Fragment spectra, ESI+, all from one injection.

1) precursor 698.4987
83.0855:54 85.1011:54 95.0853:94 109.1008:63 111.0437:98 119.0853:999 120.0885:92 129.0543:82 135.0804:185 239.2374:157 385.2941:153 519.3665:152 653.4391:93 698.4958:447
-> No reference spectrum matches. No formula scored well. Low-mass fragments fit 135.0804 C9H11O+, 129.0543 C6H9O3+, 119.0853 C9H11+, 111.0437 C6H7O2+, 109.1008 C8H13+, 95.0853 C7H11+, 85.1011 C6H13+, 83.0855 C6H11+. Eluted at 19.1 min.

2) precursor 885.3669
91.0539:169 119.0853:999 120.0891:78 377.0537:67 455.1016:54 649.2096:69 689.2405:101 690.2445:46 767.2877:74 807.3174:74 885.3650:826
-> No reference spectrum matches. No formula scored well. Low-mass fragments fit 119.0853 C9H11+, 91.0539 C7H7+. Often a marker: 91.0539 (benzyl or tropylium); isomers are possible. Eluted at 17.8 min.

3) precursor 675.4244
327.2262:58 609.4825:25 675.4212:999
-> Best ion formula, uncertain: C40H60NaO7+. Another ion of the same compound would help confirm this. Eluted at 19.1 min.

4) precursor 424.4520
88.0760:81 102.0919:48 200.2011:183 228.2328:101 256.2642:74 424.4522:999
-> Tentatively N-hexadecyldodecanamide, CCCCCCCCCCCCCCCCNC(=O)CCCCCCCCCCC or a related isomer (C28H57NO, [M+H]+). Eluted at 21.2 min.
Candidates for C28H57NO [M+H]+, with the chance of each: N-hexadecyldodecanamide, CCCCCCCCCCCCCCCCNC(=O)CCCCCCCCCCC 0.40; N-dodecylhexadecanamide, CCCCCCCCCCCCCCCC(=O)NCCCCCCCCCCCC 0.25; N-tetradecyltetradecanamide, CCCCCCCCCCCCCCNC(=O)CCCCCCCCCCCCC 0.22; other 0.13
Annotated peaks: 424.4522 = precursor; 256.2642 = C16H34NO+; 228.2328 = C14H30NO+; 200.2011 = C12H26NO+; 102.0919 = C5H12NO+; 88.0760 = C4H10NO+

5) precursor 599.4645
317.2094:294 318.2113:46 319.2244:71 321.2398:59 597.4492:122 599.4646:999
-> Best ion formula, uncertain: C36H64NaO5+. Eluted at 19.6 min.
Annotated peaks: 599.4646 = precursor; 321.2398 = C18H34NaO3+; 319.2244 = C18H32NaO3+; 317.2094 = C18H30NaO3+

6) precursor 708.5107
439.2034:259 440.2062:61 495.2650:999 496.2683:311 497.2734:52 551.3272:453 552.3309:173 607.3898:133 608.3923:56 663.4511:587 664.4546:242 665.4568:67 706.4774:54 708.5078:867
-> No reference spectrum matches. Ranked ion formulas (unconfirmed): C46H66N3O3+ (56% of fragment height). Eluted at 22.3 min.

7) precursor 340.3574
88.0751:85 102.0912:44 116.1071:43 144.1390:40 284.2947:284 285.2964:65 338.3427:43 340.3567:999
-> Likely formula C22H45NO ([M+H]+, ion C22H46NO+). Class: Fatty Acyls. Eluted at 18.1 min.
Candidates for C22H45NO [M+H]+, with the chance of each: N-butyloctadecanamide, CCCCCCCCCCCCCCCCCC(=O)NCCCC 0.23; other 0.77
Annotated peaks: 340.3567 = precursor; 284.2947 = C18H38NO+; 144.1390 = C8H18NO+; 116.1071 = C6H14NO+; 102.0912 = C5H12NO+; 88.0751 = C4H10NO+

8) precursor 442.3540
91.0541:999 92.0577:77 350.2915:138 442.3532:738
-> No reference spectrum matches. Ranked ion formulas (unconfirmed): C25H48NO5+ (60% of fragment height). Low-mass fragments fit 91.0541 C7H7+. Often a marker: 91.0541 (benzyl or tropylium); isomers are possible. Eluted at 19.0 min.

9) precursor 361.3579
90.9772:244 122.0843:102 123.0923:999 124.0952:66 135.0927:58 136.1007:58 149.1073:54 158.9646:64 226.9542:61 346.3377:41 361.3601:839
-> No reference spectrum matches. Ranked ion formulas (unconfirmed): C24H45N2+ (45% of fragment height). Low-mass fragments fit 149.1073 C9H13N2+, 123.0923 C7H11N2+. Eluted at 21.4 min.

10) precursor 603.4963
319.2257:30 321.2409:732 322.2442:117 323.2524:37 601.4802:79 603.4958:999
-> Likely formula C36H68O5 ([M+Na]+, ion C36H68NaO5+). Eluted at 20.4 min.
Candidates for C36H68O5 [M+Na]+, with the chance of each: 12-[(Z,12R)-12-hydroxyoctadec-9-enoyl]oxyoctadecanoic acid, CCCCCCC(O)CC=CCCCCCCCC(=O)OC(CCCCCC)CCCCCCCCCCC(=O)O 0.25; [(Z,12R)-12-hydroxyoctadec-9-enoyl] 12-hydroxyoctadecanoate, CCCCCCC(O)CC=CCCCCCCCC(=O)OC(=O)CCCCCCCCCCC(O)CCCCCC 0.07; other 0.68
Annotated peaks: 603.4958 = precursor; 321.2409 = C18H34NaO3+; 319.2257 = C18H32NaO3+

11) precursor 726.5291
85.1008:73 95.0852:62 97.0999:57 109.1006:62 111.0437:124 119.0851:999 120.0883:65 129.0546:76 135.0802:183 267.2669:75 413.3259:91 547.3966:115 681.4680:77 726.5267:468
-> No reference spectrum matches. No formula scored well. Low-mass fragments fit 135.0802 C9H11O+, 129.0546 C6H9O3+, 119.0851 C9H11+, 111.0437 C6H7O2+, 95.0852 C7H11+, 85.1008 C6H13+. Eluted at 19.9 min.

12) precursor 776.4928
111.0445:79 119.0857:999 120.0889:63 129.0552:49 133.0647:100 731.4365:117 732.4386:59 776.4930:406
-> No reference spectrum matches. No formula scored well. Neutral losses: C2H7N to 731.4365. Low-mass fragments fit 119.0857 C9H11+, 111.0445 C6H7O2+. Eluted at 19.2 min.

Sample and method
Organism: Burkholderia cenocepacia
Acquired on: impact II
Preparation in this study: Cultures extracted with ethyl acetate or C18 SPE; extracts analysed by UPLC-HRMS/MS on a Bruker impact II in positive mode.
Run details: method: positive mode, impact II; medium: synthetic CF sputum medium (SCFM2); genotype: wild type; strain: K56-2
Study: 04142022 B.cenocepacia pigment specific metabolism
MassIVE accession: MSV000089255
